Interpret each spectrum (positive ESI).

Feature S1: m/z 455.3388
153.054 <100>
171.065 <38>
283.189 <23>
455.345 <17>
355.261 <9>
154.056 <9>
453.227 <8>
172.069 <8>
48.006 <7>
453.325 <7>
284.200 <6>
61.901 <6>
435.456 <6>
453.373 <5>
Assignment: Tentative composition C26H47O6+. Another ion of the same compound would help confirm this. Estimated probability 0.65. Elutes at 11.2 min.

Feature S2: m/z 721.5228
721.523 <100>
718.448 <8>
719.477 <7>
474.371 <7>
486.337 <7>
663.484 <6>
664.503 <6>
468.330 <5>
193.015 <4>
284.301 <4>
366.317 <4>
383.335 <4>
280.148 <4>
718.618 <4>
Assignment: The ion is C40H74NaO9+. Another ion of the same compound would help confirm this. Elutes at 11.7 min.

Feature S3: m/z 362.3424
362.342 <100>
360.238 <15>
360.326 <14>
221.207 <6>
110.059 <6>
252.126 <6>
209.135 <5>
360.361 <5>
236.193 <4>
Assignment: Tentative composition C22H45NNaO+. Another ion of the same compound would help confirm this. Elutes at 11.2 min.

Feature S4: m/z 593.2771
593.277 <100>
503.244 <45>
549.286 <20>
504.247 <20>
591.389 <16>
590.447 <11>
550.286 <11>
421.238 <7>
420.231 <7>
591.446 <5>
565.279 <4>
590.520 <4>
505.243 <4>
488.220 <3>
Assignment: Losses from the precursor: CO2 to 549.286. Tentative composition C35H37N4O5+. Estimated probability 0.59. Elutes at 11.8 min.
Candidates for C35H36N4O5 [M+H]+, with the chance of each: 10% C=Cc1c(C)c2cc3nc(c4c5[nH]c(cc6nc(cc1[nH]2)C(C)=C6CC)c(C)c5C(=O)OC4=O)C(CCC(=O)OCC)C3C (in silico) | 90% none of these

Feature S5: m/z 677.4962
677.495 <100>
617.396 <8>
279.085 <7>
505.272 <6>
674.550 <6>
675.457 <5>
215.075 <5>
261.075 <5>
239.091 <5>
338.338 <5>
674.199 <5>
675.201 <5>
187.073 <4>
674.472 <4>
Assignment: Tentative composition C38H70NaO8+. Another ion of the same compound would help confirm this. Elutes at 11.7 min.

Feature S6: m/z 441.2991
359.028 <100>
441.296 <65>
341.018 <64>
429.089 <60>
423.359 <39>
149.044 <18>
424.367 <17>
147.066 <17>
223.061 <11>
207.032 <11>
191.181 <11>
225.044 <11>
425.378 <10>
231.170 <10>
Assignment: Tentative composition C26H42NaO4+. Another ion of the same compound would help confirm this. Much of the strong signal is not assigned to this ion. Elutes at 11.8 min.

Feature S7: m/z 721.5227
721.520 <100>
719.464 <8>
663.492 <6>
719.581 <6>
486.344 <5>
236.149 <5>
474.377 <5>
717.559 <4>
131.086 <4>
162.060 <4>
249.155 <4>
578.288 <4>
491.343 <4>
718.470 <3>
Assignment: The ion is C40H74NaO9+. Another ion of the same compound would help confirm this. Elutes at 11.7 min.

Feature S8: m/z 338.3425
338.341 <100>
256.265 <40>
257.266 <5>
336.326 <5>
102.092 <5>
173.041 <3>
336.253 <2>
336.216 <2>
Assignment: Likely N-cyclohexylhexadecanamide, CCCCCCCCCCCCCCCC(=O)NC1CCCCC1 or a close isomer (C22H43NO, [M+H]+). Class: Fatty Acyls. Estimated probability 0.73. Elutes at 11.2 min.
Candidates for C22H43NO [M+H]+, with the chance of each: 73% N-cyclohexylhexadecanamide, CCCCCCCCCCCCCCCC(=O)NC1CCCCC1 | 27% none of these

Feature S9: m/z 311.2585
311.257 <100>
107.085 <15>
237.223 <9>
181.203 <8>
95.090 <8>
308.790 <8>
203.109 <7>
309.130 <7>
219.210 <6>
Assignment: Tentative composition C19H35O3+. Elutes at 11.4 min.

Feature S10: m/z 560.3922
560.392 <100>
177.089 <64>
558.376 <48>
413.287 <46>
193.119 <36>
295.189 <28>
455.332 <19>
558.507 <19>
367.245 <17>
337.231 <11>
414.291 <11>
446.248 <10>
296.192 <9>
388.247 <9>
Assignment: C31H55NNaO6+; most likely C31H55NO6 as [M+Na]+. No structure assigned. This scan alone may not settle the call. Estimated probability 0.72. Elutes at 11.2 min.

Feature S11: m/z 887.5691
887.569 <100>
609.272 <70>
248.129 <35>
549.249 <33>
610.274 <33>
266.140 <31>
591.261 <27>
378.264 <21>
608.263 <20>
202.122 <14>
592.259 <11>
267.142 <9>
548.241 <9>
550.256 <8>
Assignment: Tentative composition C55H75N4O6+. Class: Tetrapyrroles and derivatives. Estimated probability 0.58. Elutes at 11.5 min.
Candidates for C55H74N4O6 [M+H]+, with the chance of each: 15% Bacteriochlorophyll B, CC=C1c2cc3[nH]c4c(c3C)C(=O)C(C(=O)OC)c4c3nc(cc4[nH]c(cc(n2)C1C)c(C(C)=O)c4C)C(C)C3CCC(=O)OCC=C(C)CCCC(C)CCCC(C)CCCC(C)C | 6% C=Cc1c2[nH]c(c1C)C=C1NC(=C3c4[nH]c(c(C)c4C(=O)C3C(=O)OC)C=c3[nH]c(c(C=O)c3CC)=C2)C(CCC(=O)OCC=C(C)CCCC(C)CCCC(C)CCCC(C)C)C1C | 4% C=Cc1c(=CO)c2cc3nc(c4c5nc(cc6[nH]c(cc1[nH]2)c(C)c6CC)=C(C)C5=C(O)C4C(=O)OC)C(CCC(=O)OCC=C(C)CCCC(C)CCCC(C)CCCC(C)C)C3C | 75% none of these

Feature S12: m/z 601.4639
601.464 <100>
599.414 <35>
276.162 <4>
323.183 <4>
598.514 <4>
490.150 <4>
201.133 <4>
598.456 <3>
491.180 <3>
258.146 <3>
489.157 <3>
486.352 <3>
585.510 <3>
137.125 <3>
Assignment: The ion is C32H66NaO8+. Another ion of the same compound would help confirm this. Elutes at 11.5 min.

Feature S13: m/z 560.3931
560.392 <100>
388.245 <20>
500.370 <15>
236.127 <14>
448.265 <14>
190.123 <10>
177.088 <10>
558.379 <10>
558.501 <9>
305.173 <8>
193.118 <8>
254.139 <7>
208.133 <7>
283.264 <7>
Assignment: Losses from the precursor: C2H4O2 to 500.370. Tentative composition C31H55NNaO6+. This scan alone may not settle the call. Estimated probability 0.73. Elutes at 11.3 min.

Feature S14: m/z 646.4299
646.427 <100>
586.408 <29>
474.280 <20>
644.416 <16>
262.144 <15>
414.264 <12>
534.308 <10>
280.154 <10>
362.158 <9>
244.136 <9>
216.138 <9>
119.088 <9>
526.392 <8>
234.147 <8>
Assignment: Losses from the precursor: C2H4O2 to 586.408. Tentative composition C35H61NNaO8+. Estimated probability 0.69. Elutes at 11.3 min.

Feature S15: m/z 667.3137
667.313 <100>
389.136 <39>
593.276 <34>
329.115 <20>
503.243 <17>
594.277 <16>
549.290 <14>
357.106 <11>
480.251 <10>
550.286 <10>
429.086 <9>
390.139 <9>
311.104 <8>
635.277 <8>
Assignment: C38H43N4O7+; most likely C38H42N4O7 as [M+H]+. No structure assigned. This scan alone may not settle the call. Estimated probability 0.77. Elutes at 11.7 min.
Candidates for C38H42N4O7 [M+H]+, with the chance of each: 16% COC(=O)CCC1=C(C)c2cc3[nH]c(cc4nc(cc5[nH]c(cc1n2)c(C)c5CCC(=O)OC)C(CCC(=O)OC)=C4C)c(C)c3C(C)=O | 4% C=Cc1c2[nH]c(c1C)C=C1N=C(C(=C(O)C(=O)OC)C3=NC(=CC4=NC(=C2)C(C)=C4CC)C(C)=C3C(=O)OC)C(CCC(=O)OCC)C1C | 3% CCC1=C(C)C2=NC1=CC1=C(C)C3=C(O)C(C)(C(=O)OC)C(=C4NC(=CC5=NC(=C2)C(CC(=O)OC)=C5C)C(C)C4CCC(=O)OC)C3=N1 | 77% none of these

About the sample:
Organism: Cyanobacteria
Acquired on: maXis
Preparation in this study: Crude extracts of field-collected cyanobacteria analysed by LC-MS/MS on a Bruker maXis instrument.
Run details: method: maXis LC-MS/MS; material: field-collected marine cyanobacteria crude extract
Study: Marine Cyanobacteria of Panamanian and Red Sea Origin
Keywords: cyanobacteria
Repository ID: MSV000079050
